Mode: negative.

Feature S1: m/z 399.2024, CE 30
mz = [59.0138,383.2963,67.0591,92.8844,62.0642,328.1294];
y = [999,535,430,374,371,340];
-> Best ion formula, uncertain: C20H31O8-. A better scan would help confirm this. Some main peaks are unassigned, so the spectrum may be mixed. The spectrum may be mixed. Retention time: 18.5 min.

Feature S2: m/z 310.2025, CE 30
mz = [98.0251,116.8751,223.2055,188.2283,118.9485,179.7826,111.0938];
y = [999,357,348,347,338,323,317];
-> Best ion formula, uncertain: C17H28NO4-. A better scan would help confirm this. Some main peaks are unassigned, so the spectrum may be mixed. Retention time: 18.5 min.

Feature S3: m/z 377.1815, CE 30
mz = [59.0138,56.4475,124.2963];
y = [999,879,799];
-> Best ion formula, uncertain: C17H29O9-. A better scan would help confirm this. Some main peaks are unassigned, so the spectrum may be mixed. The spectrum may be mixed. Retention time: 18.5 min.

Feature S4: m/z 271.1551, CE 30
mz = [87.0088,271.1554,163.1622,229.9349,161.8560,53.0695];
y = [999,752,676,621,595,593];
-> Best ion formula, uncertain: C14H23O5-. A better scan would help confirm this. The spectrum may be mixed. Retention time: 18.5 min.

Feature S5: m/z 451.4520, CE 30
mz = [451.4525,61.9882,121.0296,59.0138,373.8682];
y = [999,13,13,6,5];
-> Ion formula C30H59O2-; adduct and structure open. Retention time: 18.5 min.

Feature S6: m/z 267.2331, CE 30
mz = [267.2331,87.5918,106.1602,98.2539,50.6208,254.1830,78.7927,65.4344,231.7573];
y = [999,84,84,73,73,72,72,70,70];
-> Ion formula C17H31O2-; adduct and structure open. A better scan would help confirm this. Retention time: 18.5 min.

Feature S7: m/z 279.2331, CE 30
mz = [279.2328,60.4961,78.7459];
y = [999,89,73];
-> Best ion formula, uncertain: C18H31O2-. Possibly formed in the source. Retention time: 18.6 min.

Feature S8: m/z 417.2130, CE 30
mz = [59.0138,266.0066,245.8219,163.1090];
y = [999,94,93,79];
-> Ion formula C20H33O9-; adduct and structure open. A better scan would help confirm this. The spectrum may be mixed. Retention time: 18.6 min.
Peak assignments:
- 59.0138: C2H3O2-

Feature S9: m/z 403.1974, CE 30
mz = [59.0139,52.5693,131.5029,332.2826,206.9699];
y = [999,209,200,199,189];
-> Ion formula C19H31O9-; adduct and structure open. A better scan would help confirm this. The spectrum may be mixed. Retention time: 18.6 min.
Peak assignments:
- 59.0139: C2H3O2-

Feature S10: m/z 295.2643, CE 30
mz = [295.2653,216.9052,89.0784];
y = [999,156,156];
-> Best ion formula, uncertain: C19H35O2-. Possibly formed in the source. Retention time: 18.6 min.

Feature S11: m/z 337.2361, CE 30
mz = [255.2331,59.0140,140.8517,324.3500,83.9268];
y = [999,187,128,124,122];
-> Best ion formula, uncertain: C18H34NaO4-. Another ion of the same compound would help confirm this. Retention time: 18.6 min.
Peak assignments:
- 59.0140: C2H3O2-
- 255.2331: C16H31O2- (C2H3NaO2 lost)

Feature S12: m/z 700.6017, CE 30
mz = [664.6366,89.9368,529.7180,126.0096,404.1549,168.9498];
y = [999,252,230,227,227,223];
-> Ion formula C42H83ClNO4-; adduct and structure open. Another ion of the same compound would help confirm this. Some main peaks are unassigned, so the spectrum may be mixed. Retention time: 18.6 min.

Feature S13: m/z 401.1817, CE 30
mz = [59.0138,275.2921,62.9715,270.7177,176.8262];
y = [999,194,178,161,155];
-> Best ion formula, uncertain: C19H29O9-. A better scan would help confirm this. The spectrum may be mixed. Retention time: 18.6 min.
Peak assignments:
- 59.0138: C2H3O2-

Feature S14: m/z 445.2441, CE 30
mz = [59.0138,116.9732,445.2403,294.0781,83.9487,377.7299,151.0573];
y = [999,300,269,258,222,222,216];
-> Best ion formula, uncertain: C22H37O9-. A better scan would help confirm this. The spectrum may be mixed. Retention time: 18.6 min.

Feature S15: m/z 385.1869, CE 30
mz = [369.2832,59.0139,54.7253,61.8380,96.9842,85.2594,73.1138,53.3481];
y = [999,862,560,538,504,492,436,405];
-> Best ion formula, uncertain: C19H29O8-. A better scan would help confirm this. Some main peaks are unassigned, so the spectrum may be mixed. The spectrum may be mixed. Retention time: 18.6 min.

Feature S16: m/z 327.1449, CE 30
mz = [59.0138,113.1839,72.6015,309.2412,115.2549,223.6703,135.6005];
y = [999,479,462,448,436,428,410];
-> Ion formula C16H23O7-; adduct and structure open. A better scan would help confirm this. Some main peaks are unassigned, so the spectrum may be mixed. The spectrum may be mixed. Retention time: 18.6 min.

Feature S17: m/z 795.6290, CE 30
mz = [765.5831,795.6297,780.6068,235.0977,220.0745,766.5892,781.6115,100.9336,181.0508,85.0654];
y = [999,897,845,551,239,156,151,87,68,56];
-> C54H83O4-; most likely C54H84O4 as [M-H]-. No structure assigned. Likely class: Prenol lipids. Retention time: 18.6 min.
Peak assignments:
- 85.0654: C5H9O-
- 181.0508: C9H9O4-
- 220.0745: C12H12O4-•
- 235.0977: C13H15O4-
- 765.5831: C52H77O4- (C2H6 lost)
- 780.6068: C53H80O4-•
- 795.6297: C54H83O4- (precursor)
Ranked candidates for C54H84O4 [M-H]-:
- 46% ubiquinol-9, COc1c(O)c(C)c(CC=C(C)CCC=C(C)CCC=C(C)CCC=C(C)CCC=C(C)CCC=C(C)CCC=C(C)CCC=C(C)CCC=C(C)C)c(O)c1OC
- 54% something else

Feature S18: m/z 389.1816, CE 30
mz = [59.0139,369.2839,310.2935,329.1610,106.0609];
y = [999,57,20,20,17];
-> Best ion formula, uncertain: C18H29O9-. The spectrum may be mixed. Retention time: 18.6 min.
Peak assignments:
- 59.0139: C2H3O2-

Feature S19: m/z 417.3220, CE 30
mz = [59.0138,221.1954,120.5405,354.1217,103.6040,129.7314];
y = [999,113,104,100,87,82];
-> Ion formula C23H45O6-; adduct and structure open. The spectrum may be mixed. Retention time: 18.6 min.
Peak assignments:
- 59.0138: C2H3O2-

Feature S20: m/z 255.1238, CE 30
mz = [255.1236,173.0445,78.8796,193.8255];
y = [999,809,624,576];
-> Best ion formula, uncertain: C13H19O5-. A better scan would help confirm this. The spectrum may be mixed. Retention time: 18.6 min.

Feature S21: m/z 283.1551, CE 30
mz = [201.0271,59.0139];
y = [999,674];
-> Best ion formula, uncertain: C15H23O5-. A better scan would help confirm this. The spectrum may be mixed. Retention time: 18.6 min.

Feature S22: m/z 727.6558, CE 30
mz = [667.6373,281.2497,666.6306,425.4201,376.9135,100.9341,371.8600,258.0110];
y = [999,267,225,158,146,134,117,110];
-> Ranked ion formulas (unconfirmed): C43H87N2O6- (score 0.22, explains 26%). The spectrum may be mixed. Retention time: 18.6 min.

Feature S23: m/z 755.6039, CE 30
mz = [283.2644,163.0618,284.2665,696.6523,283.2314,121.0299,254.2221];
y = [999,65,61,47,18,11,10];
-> Best ion formula, uncertain: C44H83O9-. A better scan would help confirm this. Retention time: 18.6 min.
Peak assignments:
- 163.0618: C6H11O5-
- 283.2644: C18H35O2-

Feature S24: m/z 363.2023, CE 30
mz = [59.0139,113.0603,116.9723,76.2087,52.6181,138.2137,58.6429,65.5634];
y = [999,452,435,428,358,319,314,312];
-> Best ion formula, uncertain: C17H31O8-. Some main peaks are unassigned, so the spectrum may be mixed. The spectrum may be mixed. Retention time: 18.6 min.

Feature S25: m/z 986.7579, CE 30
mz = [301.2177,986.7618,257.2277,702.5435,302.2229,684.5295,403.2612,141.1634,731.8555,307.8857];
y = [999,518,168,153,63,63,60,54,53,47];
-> [M-H]- of C59H106NO8P; a weak lead is CCC=CCC=CCC=CCC=CCC=CCCCC(=O)OC(COC=CCCCCCCCCCCCCCCCC)COP(=O)(O)OCCNC(=O)CCCCCCCCCCCCCCC or something close to it. Retention time: 18.6 min.
Peak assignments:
- 257.2277: C19H29-
- 301.2177: C20H29O2-
- 403.2612: C21H40O5P-
- 702.5435: C39H77NO7P-
- 986.7618: C59H105NO8P- (precursor)
Ranked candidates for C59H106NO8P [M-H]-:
- 12% CCC=CCC=CCC=CCC=CCC=CCCCC(=O)OC(COC=CCCCCCCCCCCCCCCCC)COP(=O)(O)OCCNC(=O)CCCCCCCCCCCCCCC
- 6% CCC=CCC=CCC=CCC=CCC=CCCCC(=O)OC(COC=CCCCCCCCCCCCCCC)COP(=O)(O)OCCNC(=O)CCCCCCCCCCCCCCCCC
- 82% something else

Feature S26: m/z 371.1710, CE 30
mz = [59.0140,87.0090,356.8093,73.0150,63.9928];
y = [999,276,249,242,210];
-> Best ion formula, uncertain: C18H27O8-. The spectrum may be mixed. Retention time: 18.6 min.
Peak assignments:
- 59.0140: C2H3O2-
- 87.0090: C3H3O3-

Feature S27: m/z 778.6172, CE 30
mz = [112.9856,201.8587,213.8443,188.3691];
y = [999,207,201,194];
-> Best ion formula, uncertain: C44H83F3NO6-. Another ion of the same compound would help confirm this. Retention time: 18.6 min.
Peak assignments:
- 112.9856: C2F3O2-

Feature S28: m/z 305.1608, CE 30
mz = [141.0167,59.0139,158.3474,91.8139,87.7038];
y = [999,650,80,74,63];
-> Best ion formula, uncertain: C14H25O7-. A better scan would help confirm this. Some main peaks are unassigned, so the spectrum may be mixed. The spectrum may be mixed. Retention time: 18.6 min.

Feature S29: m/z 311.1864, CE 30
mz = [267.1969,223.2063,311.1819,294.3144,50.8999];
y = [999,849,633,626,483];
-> C17H27O5-; most likely C17H28O5 as [M-H]-. No structure assigned. The spectrum may be mixed. Retention time: 18.6 min.
Peak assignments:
- 223.2063: C15H27O- (C2O4 lost)
- 267.1969: C16H27O3- (CO2 lost)
Ranked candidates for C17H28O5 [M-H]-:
- 35% COC(C)(C)CCCC(C)CC=C(C(=O)O)C(C)=CC(=O)O
- 65% something else

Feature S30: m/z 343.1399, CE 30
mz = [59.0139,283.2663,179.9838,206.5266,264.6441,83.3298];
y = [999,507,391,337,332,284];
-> Best ion formula, uncertain: C16H23O8-. A better scan would help confirm this. Some main peaks are unassigned, so the spectrum may be mixed. The spectrum may be mixed. Retention time: 18.6 min.

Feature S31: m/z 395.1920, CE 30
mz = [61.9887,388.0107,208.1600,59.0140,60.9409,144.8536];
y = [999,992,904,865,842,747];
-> Best ion formula, uncertain: C17H31O10-. Another ion of the same compound would help confirm this. Some main peaks are unassigned, so the spectrum may be mixed. The spectrum may be mixed. Retention time: 18.6 min.

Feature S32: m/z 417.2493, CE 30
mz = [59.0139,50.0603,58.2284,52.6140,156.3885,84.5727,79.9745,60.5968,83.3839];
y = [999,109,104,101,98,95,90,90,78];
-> Ion formula C21H37O8-; adduct and structure open. The spectrum may be mixed. Retention time: 18.6 min.
Peak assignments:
- 59.0139: C2H3O2-

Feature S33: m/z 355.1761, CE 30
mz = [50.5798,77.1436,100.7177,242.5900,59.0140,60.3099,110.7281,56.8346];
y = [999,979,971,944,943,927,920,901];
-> Ion formula C18H27O7-; adduct and structure open. Another ion of the same compound would help confirm this. Some main peaks are unassigned, so the spectrum may be mixed. The spectrum may be mixed. Retention time: 18.6 min.

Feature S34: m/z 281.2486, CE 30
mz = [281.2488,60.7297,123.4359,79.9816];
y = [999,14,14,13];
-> Best ion formula, uncertain: C18H33O2-. Possibly formed in the source. Retention time: 18.6 min.

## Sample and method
Source: Caenorhabditis elegans
Instrument: Thermo Orbitrap ID-X Tribrid
This injection: genotype: osm-8(dr170) mutant; method: negative mode lipidomics, C18; time: day 1 adult; material: whole worms (day 1 adults); medium: NGM plates with OP50, 51 mM NaCl; sample source: C.Elegans tissue
Study: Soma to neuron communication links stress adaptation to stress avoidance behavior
